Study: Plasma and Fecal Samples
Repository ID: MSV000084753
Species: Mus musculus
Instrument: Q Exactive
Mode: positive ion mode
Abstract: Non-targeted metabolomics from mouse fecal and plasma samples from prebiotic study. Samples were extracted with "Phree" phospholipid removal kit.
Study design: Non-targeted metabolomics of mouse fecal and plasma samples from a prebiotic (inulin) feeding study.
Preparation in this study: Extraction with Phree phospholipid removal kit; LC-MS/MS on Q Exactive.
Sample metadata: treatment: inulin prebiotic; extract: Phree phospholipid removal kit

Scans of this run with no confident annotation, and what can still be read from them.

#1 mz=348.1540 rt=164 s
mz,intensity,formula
348.153,999,C15H23N3NaO5+ precursor
251.100,670,C10H16N2NaO4+ loss of C5H7NO
84.081,219,C5H10N+
172.037,185,C8H7NNaO2+
151.076,160,C9H11O2+
85.029,149,C4H5O2+
303.087,109,
154.048,107,C5H9NNaO3+
302.150,106,
123.081,66,C8H11O+
151.039,65,C8H7O3+
141.055,41,C7H9O3+
284.140,34,
199.021,34,
96.081,28,C6H10N+
225.112,27,C12H17O4+
162.091,26,
233.091,25,
123.044,25,
330.097,23,
81.071,22,
95.050,22,
ID: Best ion formula, uncertain: C15H23N3NaO5+. This ion alone may not settle the call.

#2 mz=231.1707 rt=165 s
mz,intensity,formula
214.144,999,C11H20NO3+ loss of NH3
100.076,350,C5H10NO+
168.139,262,C10H18NO+ loss of CH5NO2
86.097,260,C5H12N+
231.170,256,C11H23N2O3+ precursor
132.102,113,C6H14NO2+ loss of C5H9NO
118.087,91,C5H12NO2+
112.076,40,
139.112,34,
196.134,33,
101.060,24,
213.160,23,
82.066,11,
ID: [M+H]+ of C11H22N2O3; a weak lead is 2-(5-aminopentanoylamino)-4-methylpentanoic acid, CC(C)CC(NC(=O)CCCCN)C(=O)O or something close to it.
Possible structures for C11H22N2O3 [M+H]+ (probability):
- 2-(5-aminopentanoylamino)-4-methylpentanoic acid, CC(C)CC(NC(=O)CCCCN)C(=O)O: 63%
- none of these: 37%

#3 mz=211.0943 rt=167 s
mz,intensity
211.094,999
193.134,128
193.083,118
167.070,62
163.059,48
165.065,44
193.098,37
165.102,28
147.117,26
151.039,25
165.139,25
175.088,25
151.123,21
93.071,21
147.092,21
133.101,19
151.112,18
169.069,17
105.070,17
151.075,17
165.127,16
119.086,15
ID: C9H16NaO4+; most likely C9H16O4 as [M+Na]+. No structure assigned.

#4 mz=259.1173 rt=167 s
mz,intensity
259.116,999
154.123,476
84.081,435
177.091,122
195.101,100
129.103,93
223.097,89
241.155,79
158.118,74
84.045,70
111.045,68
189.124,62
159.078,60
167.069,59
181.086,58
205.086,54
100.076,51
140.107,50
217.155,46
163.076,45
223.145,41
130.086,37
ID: Precursor loses 2 H2O to 223.097, 3 H2O to 205.086, CH2O2 + H2O to 195.101. Fragments with one fitting formula: 130.086 C6H12NO2+, 129.103 C6H13N2O+, 111.045 C6H7O2+, 100.076 C5H10NO+, 84.081 C5H10N+, 84.045 C4H6NO+. Commonly read as 84.081 (lysine or pipecolate immonium), though other structures fit. Formula: undetermined. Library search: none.

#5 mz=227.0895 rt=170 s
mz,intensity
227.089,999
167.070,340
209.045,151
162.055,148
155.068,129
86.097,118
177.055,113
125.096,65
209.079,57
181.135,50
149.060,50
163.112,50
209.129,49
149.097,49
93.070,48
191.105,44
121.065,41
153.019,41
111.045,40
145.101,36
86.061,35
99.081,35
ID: Precursor loses H2O to 209.079. Fragments with one fitting formula: 125.096 C8H13O+, 99.081 C6H11O+, 86.061 C4H8NO+. Formula: undetermined. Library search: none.

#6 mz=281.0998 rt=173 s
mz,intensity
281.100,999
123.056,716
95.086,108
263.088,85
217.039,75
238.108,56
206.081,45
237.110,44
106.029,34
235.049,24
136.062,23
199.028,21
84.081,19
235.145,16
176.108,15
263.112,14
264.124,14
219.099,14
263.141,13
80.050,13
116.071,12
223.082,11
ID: Best ion formula, uncertain: C12H18NaO6+. This spectrum alone may not be enough to confirm it.

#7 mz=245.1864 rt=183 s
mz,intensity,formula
86.097,999,C5H12N+
84.081,823,C5H10N+
182.154,423,C11H20NO+ loss of CH5NO2
85.040,409,C3H5N2O+
245.186,327,C12H25N2O3+ precursor
130.086,137,C6H12NO2+
228.160,127,C12H22NO3+ loss of NH3
85.029,70,C4H5O2+
147.113,60,C6H15N2O2+ loss of C6H10O
157.076,48,
199.181,46,C11H23N2O+ loss of CH2O2
91.055,40,C7H7+
185.129,38,
132.102,36,
99.081,30,
129.102,29,
158.060,19,
191.107,18,
109.065,17,
209.118,15,
114.092,15,
149.096,14,
ID: [M+H]+ of C12H24N2O3; a weak lead is Leucylleucine, CC(C)CC(N)C(=O)NC(CC(C)C)C(=O)O or something close to it.
Possible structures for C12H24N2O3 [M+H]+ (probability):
- Leucylleucine, CC(C)CC(N)C(=O)NC(CC(C)C)C(=O)O: 11%
- Isoleucylisoleucine, CCC(C)C(N)C(=O)NC(C(=O)O)C(C)CC: 6%
- H-Leu-Ile-OH, CCC(C)C(NC(=O)C(N)CC(C)C)C(=O)O: 6%
- H-Ile-Leu-OH, CCC(C)C(N)C(=O)NC(CC(C)C)C(=O)O: 3%
- none of these: 74%

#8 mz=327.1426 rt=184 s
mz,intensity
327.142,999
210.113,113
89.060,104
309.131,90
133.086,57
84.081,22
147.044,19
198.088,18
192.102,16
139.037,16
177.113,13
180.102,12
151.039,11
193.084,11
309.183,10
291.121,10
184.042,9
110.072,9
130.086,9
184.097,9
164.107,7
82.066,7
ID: Fragments with one fitting formula: 133.086 C6H13O3+, 89.060 C4H9O2+, 84.081 C5H10N+, 82.066 C5H8N+. Commonly read as 133.086 (polyethylene glycol unit), 89.060 (polyethylene glycol unit), 84.081 (lysine or pipecolate immonium), though other structures fit. Formula: undetermined. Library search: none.
